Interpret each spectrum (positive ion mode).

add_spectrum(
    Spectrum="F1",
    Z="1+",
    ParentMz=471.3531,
    peaks=[(114.0909, 2, "C6H12NO+"), (209.1644, 2, "C12H21N2O+"), (227.1749, 5, "C12H23N2O2+"), (228.1591, 3, "C12H22NO3+"), (244.2012, 1, "C12H26N3O2+"), (245.1854, 5, "C12H25N2O3+"), (322.2480, 4, "C18H32N3O2+"), (340.2583, 4, "C18H34N3O3+"), (341.2395, 4), (342.2448, 1), (357.2852, 2, "C18H37N4O3+"), (358.2687, 18, "C18H36N3O4+"), (359.2721, 4), (435.3316, 1, "C24H43N4O3+"), (453.3427, 7, "C24H45N4O4+"), (454.3278, 5), (455.3301, 1), (471.3530, 100, "C24H47N4O5+ precursor")]
)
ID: [M+H]+ of C24H46N4O5; best candidate, uncertain: NCCCCCC(=O)NCCCCCC(=O)NCCCCCC(=O)NCCCCCC(=O)O. Confidence 0.67. tR 176 s.
Possible structures for C24H46N4O5 [M+H]+ (probability): NCCCCCC(=O)NCCCCCC(=O)NCCCCCC(=O)NCCCCCC(=O)O (67%); not listed (33%)

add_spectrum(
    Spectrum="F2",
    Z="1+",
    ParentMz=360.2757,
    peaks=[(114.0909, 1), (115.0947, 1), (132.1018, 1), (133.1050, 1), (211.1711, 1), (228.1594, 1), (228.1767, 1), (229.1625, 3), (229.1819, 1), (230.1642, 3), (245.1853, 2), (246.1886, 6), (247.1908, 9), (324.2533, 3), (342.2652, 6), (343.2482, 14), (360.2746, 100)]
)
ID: Tentative composition C18H36N3O4+. What was isolated is the M+2 isotope of that ion. tR 174 s.

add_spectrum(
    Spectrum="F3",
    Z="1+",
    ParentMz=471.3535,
    peaks=[(114.0910, 2, "C6H12NO+"), (209.1644, 2, "C12H21N2O+"), (227.1749, 4, "C12H23N2O2+"), (228.1589, 3, "C12H22NO3+"), (245.1854, 5, "C12H25N2O3+"), (246.1888, 1), (322.2480, 3, "C18H32N3O2+"), (323.2536, 1), (340.2585, 3, "C18H34N3O3+"), (341.2397, 3), (342.2445, 1), (358.2692, 19, "C18H36N3O4+"), (359.2723, 5), (435.3318, 1, "C24H43N4O3+"), (453.3426, 6, "C24H45N4O4+"), (454.3276, 5, "C24H44N3O5+"), (455.3297, 1), (471.3527, 100, "C24H47N4O5+ precursor")]
)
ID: [M+H]+ of C24H46N4O5; best candidate, uncertain: NCCCCCC(=O)NCCCCCC(=O)NCCCCCC(=O)NCCCCCC(=O)O. Confidence 0.67. tR 151 s.
Possible structures for C24H46N4O5 [M+H]+ (probability): NCCCCCC(=O)NCCCCCC(=O)NCCCCCC(=O)NCCCCCC(=O)O (67%); not listed (33%)

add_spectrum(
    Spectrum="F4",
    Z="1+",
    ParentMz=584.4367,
    peaks=[(64.9376, 5), (114.0910, 2, "C6H12NO+ (*C(=O)CCCCCN)"), (209.1644, 4, "C12H21N2O+"), (227.1750, 4, "C12H23N2O2+ (*C(=O)CCCCCNC(=O)CCCCCN)"), (228.1592, 3, "C12H22NO3+ (*CCCCCC(=O)NCCCCCC(=O)O)"), (245.1854, 2, "C12H25N2O3+ (*NCCCCCC(=O)NCCCCCC(=O)O)"), (322.2482, 6, "C18H32N3O2+"), (340.2585, 7, "C18H34N3O3+ (*C(=O)CCCCCNC(=O)CCCCCNC(=O)CCCCCN)"), (341.2371, 3, "C13H33N4O6+"), (358.2689, 8, "C18H36N3O4+ (*NCCCCCC(=O)NCCCCCC(=O)NCCCCCC(=O)O)"), (435.3322, 3, "C24H43N4O3+"), (453.3428, 5, "C24H45N4O4+ (*C(=O)CCCCCNC(=O)CCCCCNC(=O)CCCCCNC(=O)CCCCCN)"), (454.3343, 2), (471.3531, 20, "C24H47N4O5+ (*NCCCCCC(=O)NCCCCCC(=O)NCCCCCC(=O)NCCCCCC(=O)O)"), (472.3564, 5), (566.4265, 7, "C30H56N5O5+"), (567.4193, 4), (584.4373, 100, "C30H58N5O6+ precursor")]
)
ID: [M+H]+ of C30H57N5O6, probably NCCCCCC(=O)NCCCCCC(=O)NCCCCCC(=O)NCCCCCC(=O)NCCCCCC(=O)O. Confidence 0.74. tR 201 s.
Possible structures for C30H57N5O6 [M+H]+ (probability): NCCCCCC(=O)NCCCCCC(=O)NCCCCCC(=O)NCCCCCC(=O)NCCCCCC(=O)O (74%); not listed (26%)

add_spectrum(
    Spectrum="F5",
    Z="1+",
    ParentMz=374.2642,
    peaks=[(114.0908, 7, "C6H12NO+"), (229.1800, 2), (242.1736, 3, "C13H24NO3+"), (243.1774, 6), (244.1530, 10, "C12H22NO4+"), (244.1793, 9, "C15H22N3+"), (245.1850, 5, "C12H25N2O3+"), (259.2004, 5, "C13H27N2O3+"), (260.2042, 11), (261.1797, 26, "C12H25N2O4+"), (261.2059, 19, "C14H29O4+"), (338.2419, 4, "C18H32N3O3+"), (342.2643, 2), (356.2485, 7), (356.2821, 3), (357.2291, 17), (357.2726, 16), (374.2643, 100, "C18H36N3O5+ precursor")]
)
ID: Tentative composition C18H36N3O5+. Confidence 0.52. tR 159 s.

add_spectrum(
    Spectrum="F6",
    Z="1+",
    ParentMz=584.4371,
    peaks=[(64.9375, 5), (65.0490, 2), (209.1641, 3, "C12H21N2O+"), (227.1748, 4, "C12H23N2O2+ (*C(=O)CCCCCNC(=O)CCCCCN)"), (228.1590, 3, "C12H22NO3+ (*CCCCCC(=O)NCCCCCC(=O)O)"), (245.1853, 2, "C12H25N2O3+ (*NCCCCCC(=O)NCCCCCC(=O)O)"), (322.2478, 6, "C18H32N3O2+"), (340.2582, 7, "C18H34N3O3+ (*C(=O)CCCCCNC(=O)CCCCCNC(=O)CCCCCN)"), (341.2377, 2, "C13H33N4O6+"), (358.2689, 8, "C18H36N3O4+ (*NCCCCCC(=O)NCCCCCC(=O)NCCCCCC(=O)O)"), (435.3315, 2, "C24H43N4O3+"), (453.3423, 5, "C24H45N4O4+ (*C(=O)CCCCCNC(=O)CCCCCNC(=O)CCCCCNC(=O)CCCCCN)"), (454.3292, 2), (471.3526, 20, "C24H47N4O5+ (*NCCCCCC(=O)NCCCCCC(=O)NCCCCCC(=O)NCCCCCC(=O)O)"), (472.3556, 5), (566.4255, 7, "C30H56N5O5+"), (567.4196, 4), (584.4361, 100, "C30H58N5O6+ precursor")]
)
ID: [M+H]+ of C30H57N5O6, probably NCCCCCC(=O)NCCCCCC(=O)NCCCCCC(=O)NCCCCCC(=O)NCCCCCC(=O)O. Confidence 0.74. tR 171 s.
Possible structures for C30H57N5O6 [M+H]+ (probability): NCCCCCC(=O)NCCCCCC(=O)NCCCCCC(=O)NCCCCCC(=O)NCCCCCC(=O)O (74%); not listed (26%)

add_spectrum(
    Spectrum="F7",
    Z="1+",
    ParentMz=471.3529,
    peaks=[(114.0909, 3, "C6H12NO+"), (209.1643, 3, "C12H21N2O+"), (227.1749, 5, "C12H23N2O2+"), (228.1589, 3, "C12H22NO3+"), (244.2014, 2, "C12H26N3O2+"), (245.1854, 5, "C12H25N2O3+"), (322.2481, 5, "C18H32N3O2+"), (323.2542, 1), (340.2584, 5, "C18H34N3O3+"), (341.2394, 3), (357.2854, 5, "C18H37N4O3+"), (358.2683, 18, "C18H36N3O4+"), (359.2718, 4), (435.3320, 1, "C24H43N4O3+"), (453.3426, 7, "C24H45N4O4+"), (454.3288, 5), (455.3299, 1), (471.3531, 100, "C24H47N4O5+ precursor")]
)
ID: [M+H]+ of C24H46N4O5; best candidate, uncertain: NCCCCCC(=O)NCCCCCC(=O)NCCCCCC(=O)NCCCCCC(=O)O. Confidence 0.66. tR 178 s.
Possible structures for C24H46N4O5 [M+H]+ (probability): NCCCCCC(=O)NCCCCCC(=O)NCCCCCC(=O)NCCCCCC(=O)O (66%); not listed (34%)

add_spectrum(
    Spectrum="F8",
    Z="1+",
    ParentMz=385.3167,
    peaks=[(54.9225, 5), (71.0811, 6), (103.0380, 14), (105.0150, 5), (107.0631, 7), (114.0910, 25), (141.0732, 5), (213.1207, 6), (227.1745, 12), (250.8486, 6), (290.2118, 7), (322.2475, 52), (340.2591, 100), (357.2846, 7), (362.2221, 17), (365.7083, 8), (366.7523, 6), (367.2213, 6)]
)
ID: Precursor loses C2H7N to 340.2591. Fragments with one fitting formula: 114.0910 C6H12NO+, 103.0380 C4H7O3+. Candidate ion formulas, none certain: C20H41N4O3+ 0.22. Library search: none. tR 197 s.

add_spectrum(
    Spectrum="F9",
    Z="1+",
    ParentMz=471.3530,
    peaks=[(114.0908, 2, "C6H12NO+"), (209.1641, 2, "C12H21N2O+"), (227.1747, 4, "C12H23N2O2+"), (228.1590, 3, "C12H22NO3+"), (245.1852, 6, "C12H25N2O3+"), (246.1887, 1), (322.2479, 3, "C18H32N3O2+"), (323.2535, 1), (340.2582, 3, "C18H34N3O3+"), (341.2398, 4), (342.2441, 1), (358.2690, 19, "C18H36N3O4+"), (359.2721, 5), (435.3317, 1, "C24H43N4O3+"), (453.3422, 6, "C24H45N4O4+"), (454.3288, 5), (455.3301, 2), (471.3524, 100, "C24H47N4O5+ precursor")]
)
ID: [M+H]+ of C24H46N4O5; best candidate, uncertain: NCCCCCC(=O)NCCCCCC(=O)NCCCCCC(=O)NCCCCCC(=O)O. Confidence 0.67. tR 191 s.
Possible structures for C24H46N4O5 [M+H]+ (probability): NCCCCCC(=O)NCCCCCC(=O)NCCCCCC(=O)NCCCCCC(=O)O (67%); not listed (33%)

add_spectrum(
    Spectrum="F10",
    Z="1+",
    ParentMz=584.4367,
    peaks=[(64.9367, 5), (114.0909, 2, "C6H12NO+ (*C(=O)CCCCCN)"), (209.1645, 3, "C12H21N2O+"), (227.1748, 4, "C12H23N2O2+ (*C(=O)CCCCCNC(=O)CCCCCN)"), (228.1591, 3, "C12H22NO3+ (*CCCCCC(=O)NCCCCCC(=O)O)"), (245.1852, 2, "C12H25N2O3+ (*NCCCCCC(=O)NCCCCCC(=O)O)"), (322.2481, 5, "C18H32N3O2+"), (340.2584, 6, "C18H34N3O3+ (*C(=O)CCCCCNC(=O)CCCCCNC(=O)CCCCCN)"), (341.2385, 3, "C13H33N4O6+"), (358.2691, 8, "C18H36N3O4+ (*NCCCCCC(=O)NCCCCCC(=O)NCCCCCC(=O)O)"), (435.3319, 2, "C24H43N4O3+"), (453.3418, 5, "C24H45N4O4+ (*C(=O)CCCCCNC(=O)CCCCCNC(=O)CCCCCNC(=O)CCCCCN)"), (454.3281, 2), (471.3529, 20, "C24H47N4O5+ (*NCCCCCC(=O)NCCCCCC(=O)NCCCCCC(=O)NCCCCCC(=O)O)"), (472.3559, 5), (566.4257, 7, "C30H56N5O5+"), (567.4191, 4), (584.4365, 100, "C30H58N5O6+ precursor")]
)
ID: [M+H]+ of C30H57N5O6, probably NCCCCCC(=O)NCCCCCC(=O)NCCCCCC(=O)NCCCCCC(=O)NCCCCCC(=O)O. Confidence 0.74. tR 157 s.
Possible structures for C30H57N5O6 [M+H]+ (probability): NCCCCCC(=O)NCCCCCC(=O)NCCCCCC(=O)NCCCCCC(=O)NCCCCCC(=O)O (74%); not listed (26%)

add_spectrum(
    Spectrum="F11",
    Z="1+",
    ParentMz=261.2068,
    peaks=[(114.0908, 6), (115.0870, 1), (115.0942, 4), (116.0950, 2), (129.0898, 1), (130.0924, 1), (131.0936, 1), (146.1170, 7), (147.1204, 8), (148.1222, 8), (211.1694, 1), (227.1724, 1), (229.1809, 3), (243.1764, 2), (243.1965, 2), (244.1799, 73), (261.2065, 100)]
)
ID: Precursor loses NH3 to 244.1799. Candidate ion formulas, none certain: C15H25N4+ 0.50. If right, neutral C15H24N4, [M+H]+. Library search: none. tR 178 s.

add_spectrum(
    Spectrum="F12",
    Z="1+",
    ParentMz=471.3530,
    peaks=[(114.0908, 2, "C6H12NO+"), (209.1642, 2, "C12H21N2O+"), (227.1747, 4, "C12H23N2O2+"), (228.1589, 3, "C12H22NO3+"), (245.1852, 5, "C12H25N2O3+"), (246.1886, 1), (322.2480, 3, "C18H32N3O2+"), (323.2540, 1), (340.2583, 4, "C18H34N3O3+"), (341.2398, 3), (342.2447, 1), (358.2690, 19, "C18H36N3O4+"), (359.2721, 4), (435.3318, 1, "C24H43N4O3+"), (453.3423, 6, "C24H45N4O4+"), (454.3278, 5), (455.3292, 1), (471.3524, 100, "C24H47N4O5+ precursor")]
)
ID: [M+H]+ of C24H46N4O5; best candidate, uncertain: NCCCCCC(=O)NCCCCCC(=O)NCCCCCC(=O)NCCCCCC(=O)O. Confidence 0.67. tR 164 s.
Possible structures for C24H46N4O5 [M+H]+ (probability): NCCCCCC(=O)NCCCCCC(=O)NCCCCCC(=O)NCCCCCC(=O)O (67%); not listed (33%)

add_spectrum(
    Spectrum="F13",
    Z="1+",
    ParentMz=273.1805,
    peaks=[(96.0804, 3), (111.0437, 2), (114.0909, 100, "C6H12NO+"), (115.0748, 2), (115.0941, 4), (128.0702, 3), (129.0542, 6, "C6H9O3+"), (131.1175, 6, "C6H15N2O+"), (143.0699, 4, "C7H11O3+"), (146.1172, 1), (161.0804, 5, "C7H13O4+"), (206.1169, 3), (224.1276, 12, "C12H18NO3+"), (241.1541, 22, "C12H21N2O3+"), (242.1575, 2), (256.1901, 5), (273.1805, 7, "C13H25N2O4+ precursor")]
)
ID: Ion C13H25N2O4+, likely [M+H]+ of C13H24N2O4; structure open. Likely class: Fatty Acyls. Confidence 0.99. tR 199 s.
Possible structures for C13H24N2O4 [M+H]+ (probability): NC(=O)CCCCCNC(=O)CCCCCC(=O)O (in silico) (7%); COC(=O)CCCCC(=O)NCCCCCC(N)=O (in silico) (5%); not listed (88%)

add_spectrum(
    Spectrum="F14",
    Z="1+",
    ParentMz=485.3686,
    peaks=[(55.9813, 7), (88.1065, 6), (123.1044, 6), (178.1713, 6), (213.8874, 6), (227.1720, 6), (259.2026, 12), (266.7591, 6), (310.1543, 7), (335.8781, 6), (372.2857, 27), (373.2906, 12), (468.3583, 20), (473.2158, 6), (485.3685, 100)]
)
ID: Ion formula C25H49N4O5+; adduct and structure open. This scan alone may not settle the call. tR 200 s.

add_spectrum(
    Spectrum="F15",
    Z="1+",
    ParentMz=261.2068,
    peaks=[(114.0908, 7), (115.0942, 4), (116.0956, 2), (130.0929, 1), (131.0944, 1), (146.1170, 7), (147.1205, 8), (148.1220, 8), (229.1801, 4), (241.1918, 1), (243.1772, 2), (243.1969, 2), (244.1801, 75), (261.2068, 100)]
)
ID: Precursor loses NH3 to 244.1801. Candidate ion formulas, none certain: C15H25N4+ 0.55. If right, neutral C15H24N4, [M+H]+. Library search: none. tR 177 s.

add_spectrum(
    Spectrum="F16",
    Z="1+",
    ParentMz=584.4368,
    peaks=[(64.9366, 5), (114.0909, 2, "C6H12NO+ (*C(=O)CCCCCN)"), (209.1642, 3, "C12H21N2O+"), (227.1747, 4, "C12H23N2O2+ (*C(=O)CCCCCNC(=O)CCCCCN)"), (228.1588, 3, "C12H22NO3+ (*CCCCCC(=O)NCCCCCC(=O)O)"), (245.1853, 2, "C12H25N2O3+ (*NCCCCCC(=O)NCCCCCC(=O)O)"), (322.2479, 6, "C18H32N3O2+"), (340.2582, 6, "C18H34N3O3+ (*C(=O)CCCCCNC(=O)CCCCCNC(=O)CCCCCN)"), (341.2371, 3, "C13H33N4O6+"), (358.2689, 8, "C18H36N3O4+ (*NCCCCCC(=O)NCCCCCC(=O)NCCCCCC(=O)O)"), (435.3316, 2, "C24H43N4O3+"), (453.3422, 5, "C24H45N4O4+ (*C(=O)CCCCCNC(=O)CCCCCNC(=O)CCCCCNC(=O)CCCCCN)"), (454.3305, 2), (471.3524, 21, "C24H47N4O5+ (*NCCCCCC(=O)NCCCCCC(=O)NCCCCCC(=O)NCCCCCC(=O)O)"), (472.3556, 6), (566.4256, 7, "C30H56N5O5+"), (567.4188, 4), (584.4360, 100, "C30H58N5O6+ precursor")]
)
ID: [M+H]+ of C30H57N5O6, probably NCCCCCC(=O)NCCCCCC(=O)NCCCCCC(=O)NCCCCCC(=O)NCCCCCC(=O)O. Confidence 0.74. tR 183 s.
Possible structures for C30H57N5O6 [M+H]+ (probability): NCCCCCC(=O)NCCCCCC(=O)NCCCCCC(=O)NCCCCCC(=O)NCCCCCC(=O)O (74%); not listed (26%)

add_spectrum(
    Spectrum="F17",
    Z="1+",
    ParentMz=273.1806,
    peaks=[(96.0804, 3), (111.0437, 2), (114.0909, 100, "C6H12NO+"), (115.0749, 2), (115.0941, 4), (128.0702, 3), (129.0542, 6, "C6H9O3+"), (131.1175, 7, "C6H15N2O+"), (143.0700, 4, "C7H11O3+"), (146.1172, 2), (161.0805, 5, "C7H13O4+"), (206.1171, 3), (224.1277, 11, "C12H18NO3+"), (241.1542, 21, "C12H21N2O3+"), (242.1572, 2), (256.1902, 7), (273.1805, 7, "C13H25N2O4+ precursor")]
)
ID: Ion C13H25N2O4+, likely [M+H]+ of C13H24N2O4; structure open. Confidence 0.99. tR 198 s.
Possible structures for C13H24N2O4 [M+H]+ (probability): NC(=O)CCCCCNC(=O)CCCCCC(=O)O (in silico) (7%); COC(=O)CCCCC(=O)NCCCCCC(N)=O (in silico) (5%); not listed (88%)

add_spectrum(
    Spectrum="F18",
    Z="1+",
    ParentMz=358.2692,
    peaks=[(100.0752, 1), (114.0909, 4, "C6H12NO+ (*C(=O)CCCCCN)"), (115.0748, 2, "C6H11O2+ (*CCCCCC(=O)O)"), (132.1015, 3, "C6H14NO2+ (*NCCCCCC(=O)O)"), (209.1642, 1, "C12H21N2O+"), (213.1594, 1), (227.1748, 6, "C12H23N2O2+ (*C(=O)CCCCCNC(=O)CCCCCN)"), (228.1588, 15, "C12H22NO3+ (*CCCCCC(=O)NCCCCCC(=O)O)"), (229.1621, 2), (245.1852, 30, "C12H25N2O3+ (*NCCCCCC(=O)NCCCCCC(=O)O)"), (246.1885, 4), (308.2325, 1), (326.2428, 2, "C17H32N3O3+"), (340.2586, 4, "C18H34N3O3+"), (341.2420, 18, "C18H33N2O4+"), (342.2458, 4), (358.2689, 100, "C18H36N3O4+ precursor")]
)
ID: [M+H]+ of C18H35N3O4, probably 6-[6-(6-aminohexanoylamino)hexanoylamino]hexanoic acid, NCCCCCC(=O)NCCCCCC(=O)NCCCCCC(=O)O. Confidence 0.77. tR 196 s.
Possible structures for C18H35N3O4 [M+H]+ (probability): 6-[6-(6-aminohexanoylamino)hexanoylamino]hexanoic acid, NCCCCCC(=O)NCCCCCC(=O)NCCCCCC(=O)O (77%); not listed (23%)

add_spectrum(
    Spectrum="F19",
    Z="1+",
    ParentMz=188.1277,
    peaks=[(114.0908, 100, "C6H12NO+"), (132.1015, 5, "C6H14NO2+"), (140.0616, 5), (142.1221, 2), (142.1584, 4), (160.0742, 2), (160.1112, 1), (163.0540, 1), (168.0564, 11), (170.1172, 3), (188.1295, 23, "C9H18NO3+ precursor")]
)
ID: Ion C9H18NO3+, likely [M+H]+ of C9H17NO3; structure open. Confidence 0.89. tR 184 s.

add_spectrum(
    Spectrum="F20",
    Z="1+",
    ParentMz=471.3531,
    peaks=[(114.0909, 2, "C6H12NO+"), (209.1644, 2, "C12H21N2O+"), (227.1750, 4, "C12H23N2O2+"), (228.1593, 3, "C12H22NO3+"), (245.1855, 6, "C12H25N2O3+"), (246.1888, 1), (322.2483, 3, "C18H32N3O2+"), (323.2542, 1), (340.2586, 4, "C18H34N3O3+"), (341.2401, 3), (342.2450, 1), (358.2694, 19, "C18H36N3O4+"), (359.2725, 5), (435.3326, 1, "C24H43N4O3+"), (453.3428, 6, "C24H45N4O4+"), (454.3280, 5), (455.3301, 2), (471.3529, 100, "C24H47N4O5+ precursor")]
)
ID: [M+H]+ of C24H46N4O5; best candidate, uncertain: NCCCCCC(=O)NCCCCCC(=O)NCCCCCC(=O)NCCCCCC(=O)O. Confidence 0.67. tR 150 s.
Possible structures for C24H46N4O5 [M+H]+ (probability): NCCCCCC(=O)NCCCCCC(=O)NCCCCCC(=O)NCCCCCC(=O)O (67%); not listed (33%)

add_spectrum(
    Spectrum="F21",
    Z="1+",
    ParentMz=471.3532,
    peaks=[(114.0910, 2, "C6H12NO+"), (209.1645, 2, "C12H21N2O+"), (227.1750, 4, "C12H23N2O2+"), (228.1594, 3, "C12H22NO3+"), (245.1856, 5, "C12H25N2O3+"), (246.1891, 1), (322.2484, 3, "C18H32N3O2+"), (323.2550, 1), (340.2590, 3, "C18H34N3O3+"), (341.2407, 3, "C18H33N2O4+"), (342.2449, 1), (358.2695, 18, "C18H36N3O4+"), (359.2726, 4), (435.3320, 1, "C24H43N4O3+"), (453.3430, 6, "C24H45N4O4+"), (454.3279, 5), (455.3304, 1), (471.3531, 100, "C24H47N4O5+ precursor")]
)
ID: [M+H]+ of C24H46N4O5; best candidate, uncertain: NCCCCCC(=O)NCCCCCC(=O)NCCCCCC(=O)NCCCCCC(=O)O. Confidence 0.67. tR 201 s.
Possible structures for C24H46N4O5 [M+H]+ (probability): NCCCCCC(=O)NCCCCCC(=O)NCCCCCC(=O)NCCCCCC(=O)O (67%); not listed (33%)

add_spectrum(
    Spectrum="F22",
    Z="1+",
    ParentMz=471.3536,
    peaks=[(114.0910, 2, "C6H12NO+"), (209.1645, 2, "C12H21N2O+"), (227.1750, 4, "C12H23N2O2+"), (228.1593, 3, "C12H22NO3+"), (245.1855, 6, "C12H25N2O3+"), (246.1887, 1), (322.2482, 3, "C18H32N3O2+"), (323.2541, 1), (340.2587, 3, "C18H34N3O3+"), (341.2401, 4), (342.2450, 1), (358.2694, 19, "C18H36N3O4+"), (359.2726, 5), (435.3323, 1, "C24H43N4O3+"), (453.3428, 6, "C24H45N4O4+"), (454.3290, 5), (455.3302, 1), (471.3529, 100, "C24H47N4O5+ precursor")]
)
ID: [M+H]+ of C24H46N4O5; best candidate, uncertain: NCCCCCC(=O)NCCCCCC(=O)NCCCCCC(=O)NCCCCCC(=O)O. Confidence 0.67. tR 190 s.
Possible structures for C24H46N4O5 [M+H]+ (probability): NCCCCCC(=O)NCCCCCC(=O)NCCCCCC(=O)NCCCCCC(=O)O (67%); not listed (33%)

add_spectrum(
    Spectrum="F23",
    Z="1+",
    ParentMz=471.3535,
    peaks=[(114.0910, 2, "C6H12NO+"), (209.1646, 2, "C12H21N2O+"), (227.1752, 4, "C12H23N2O2+"), (228.1595, 3, "C12H22NO3+"), (245.1857, 6, "C12H25N2O3+"), (246.1892, 1), (322.2484, 3, "C18H32N3O2+"), (323.2548, 1), (340.2590, 4, "C18H34N3O3+"), (341.2406, 3), (342.2454, 1), (358.2696, 19, "C18H36N3O4+"), (359.2728, 4), (435.3320, 1, "C24H43N4O3+"), (453.3430, 6, "C24H45N4O4+"), (454.3282, 5), (455.3302, 1), (471.3531, 100, "C24H47N4O5+ precursor")]
)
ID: [M+H]+ of C24H46N4O5; best candidate, uncertain: NCCCCCC(=O)NCCCCCC(=O)NCCCCCC(=O)NCCCCCC(=O)O. Confidence 0.67. tR 203 s.
Possible structures for C24H46N4O5 [M+H]+ (probability): NCCCCCC(=O)NCCCCCC(=O)NCCCCCC(=O)NCCCCCC(=O)O (67%); not listed (33%)

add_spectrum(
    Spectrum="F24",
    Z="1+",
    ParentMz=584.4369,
    peaks=[(64.9375, 5), (114.0907, 2, "C6H12NO+ (*C(=O)CCCCCN)"), (209.1640, 3, "C12H21N2O+"), (227.1745, 3, "C12H23N2O2+ (*C(=O)CCCCCNC(=O)CCCCCN)"), (228.1588, 3, "C12H22NO3+ (*CCCCCC(=O)NCCCCCC(=O)O)"), (245.1850, 2, "C12H25N2O3+ (*NCCCCCC(=O)NCCCCCC(=O)O)"), (322.2479, 6, "C18H32N3O2+"), (340.2582, 6, "C18H34N3O3+ (*C(=O)CCCCCNC(=O)CCCCCNC(=O)CCCCCN)"), (341.2462, 2), (358.2687, 7, "C18H36N3O4+ (*NCCCCCC(=O)NCCCCCC(=O)NCCCCCC(=O)O)"), (435.3310, 2, "C24H43N4O3+"), (453.3420, 4, "C24H45N4O4+ (*C(=O)CCCCCNC(=O)CCCCCNC(=O)CCCCCNC(=O)CCCCCN)"), (454.3289, 2), (471.3523, 20, "C24H47N4O5+ (*NCCCCCC(=O)NCCCCCC(=O)NCCCCCC(=O)NCCCCCC(=O)O)"), (472.3554, 6), (566.4253, 7, "C30H56N5O5+"), (567.4178, 4), (584.4359, 100, "C30H58N5O6+ precursor")]
)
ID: [M+H]+ of C30H57N5O6, probably NCCCCCC(=O)NCCCCCC(=O)NCCCCCC(=O)NCCCCCC(=O)NCCCCCC(=O)O. Confidence 0.76. tR 158 s.
Possible structures for C30H57N5O6 [M+H]+ (probability): NCCCCCC(=O)NCCCCCC(=O)NCCCCCC(=O)NCCCCCC(=O)NCCCCCC(=O)O (76%); not listed (24%)

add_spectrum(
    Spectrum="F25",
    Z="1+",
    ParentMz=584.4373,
    peaks=[(64.9376, 5), (114.0910, 2, "C6H12NO+ (*C(=O)CCCCCN)"), (209.1645, 3, "C12H21N2O+"), (227.1753, 4, "C12H23N2O2+ (*C(=O)CCCCCNC(=O)CCCCCN)"), (228.1593, 3, "C12H22NO3+ (*CCCCCC(=O)NCCCCCC(=O)O)"), (245.1854, 2, "C12H25N2O3+ (*NCCCCCC(=O)NCCCCCC(=O)O)"), (322.2485, 6, "C18H32N3O2+"), (340.2590, 6, "C18H34N3O3+ (*C(=O)CCCCCNC(=O)CCCCCNC(=O)CCCCCN)"), (341.2385, 3, "C13H33N4O6+"), (358.2697, 8, "C18H36N3O4+ (*NCCCCCC(=O)NCCCCCC(=O)NCCCCCC(=O)O)"), (435.3322, 2, "C24H43N4O3+"), (453.3428, 4, "C24H45N4O4+ (*C(=O)CCCCCNC(=O)CCCCCNC(=O)CCCCCNC(=O)CCCCCN)"), (454.3292, 2), (471.3533, 20, "C24H47N4O5+ (*NCCCCCC(=O)NCCCCCC(=O)NCCCCCC(=O)NCCCCCC(=O)O)"), (472.3563, 6), (566.4268, 7, "C30H56N5O5+"), (567.4202, 4), (584.4370, 100, "C30H58N5O6+ precursor")]
)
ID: [M+H]+ of C30H57N5O6, probably NCCCCCC(=O)NCCCCCC(=O)NCCCCCC(=O)NCCCCCC(=O)NCCCCCC(=O)O. Confidence 0.74. tR 170 s.
Possible structures for C30H57N5O6 [M+H]+ (probability): NCCCCCC(=O)NCCCCCC(=O)NCCCCCC(=O)NCCCCCC(=O)NCCCCCC(=O)O (74%); not listed (26%)

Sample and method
Source given for the study: environmental samples
Acquired on: Q Exactive
Material: deep seawater dissolved organic matter
Setting: GOSHIP cruise, Pacific, deep water (>500 m)
Dataset: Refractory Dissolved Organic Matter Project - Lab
